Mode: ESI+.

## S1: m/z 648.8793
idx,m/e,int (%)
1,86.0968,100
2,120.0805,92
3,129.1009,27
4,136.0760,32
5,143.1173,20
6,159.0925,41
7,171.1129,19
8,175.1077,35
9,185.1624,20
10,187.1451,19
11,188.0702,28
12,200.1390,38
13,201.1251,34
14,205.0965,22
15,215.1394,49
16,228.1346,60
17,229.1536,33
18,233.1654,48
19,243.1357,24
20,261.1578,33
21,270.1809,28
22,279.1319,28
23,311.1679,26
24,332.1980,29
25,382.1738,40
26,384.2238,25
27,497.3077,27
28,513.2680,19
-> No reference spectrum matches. No confident formula. By mass alone: 171.1129 C8H15N2O2+, 136.0760 C8H10NO+, 120.0805 C8H10N+, 86.0968 C5H12N+. Commonly read as 136.0760 (tyrosine immonium), 120.0805 (phenylalanine immonium), 86.0968 (leucine or isoleucine immonium), though other structures fit. Retention time: 4.4 min.

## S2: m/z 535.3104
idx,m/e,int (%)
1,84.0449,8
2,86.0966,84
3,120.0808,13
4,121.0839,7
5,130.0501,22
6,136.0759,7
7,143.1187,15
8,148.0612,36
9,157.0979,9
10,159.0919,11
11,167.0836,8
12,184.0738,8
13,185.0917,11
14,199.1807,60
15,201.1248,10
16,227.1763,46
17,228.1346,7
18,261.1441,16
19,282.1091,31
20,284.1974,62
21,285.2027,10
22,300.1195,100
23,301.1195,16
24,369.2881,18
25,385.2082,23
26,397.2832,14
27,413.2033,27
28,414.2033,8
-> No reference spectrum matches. No confident formula. By mass alone: 159.0919 C10H11N2+, 136.0759 C8H10NO+, 130.0501 C5H8NO3+, 120.0808 C8H10N+, 86.0966 C5H12N+, 84.0449 C4H6NO+. Retention time: 4.4 min.

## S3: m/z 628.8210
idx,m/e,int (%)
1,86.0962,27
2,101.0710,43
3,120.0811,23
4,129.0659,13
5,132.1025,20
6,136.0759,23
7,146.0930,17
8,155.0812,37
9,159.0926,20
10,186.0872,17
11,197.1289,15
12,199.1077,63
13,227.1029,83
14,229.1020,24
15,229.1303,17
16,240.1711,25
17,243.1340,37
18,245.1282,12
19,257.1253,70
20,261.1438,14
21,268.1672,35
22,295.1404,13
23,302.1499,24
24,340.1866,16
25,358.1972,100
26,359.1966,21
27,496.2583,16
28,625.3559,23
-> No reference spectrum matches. No confident formula. By mass alone: 136.0759 C8H10NO+, 132.1025 C6H14NO2+, 129.0659 C5H9N2O2+, 120.0811 C8H10N+, 101.0710 C4H9N2O+, 86.0962 C5H12N+. Commonly read as 136.0759 (tyrosine immonium), 120.0811 (phenylalanine immonium), 86.0962 (leucine or isoleucine immonium), though other structures fit. Retention time: 4.5 min.

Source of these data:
Source: Kyphosus
Mass spectrometer: maXis
Gut section: midgut 3
Material: gut digesta
Extract: 50% MeOH/H2O
Method: polar C18, ESI positive, DDA, maXis HD
Title: Fishgut Samples from Kona June 2019
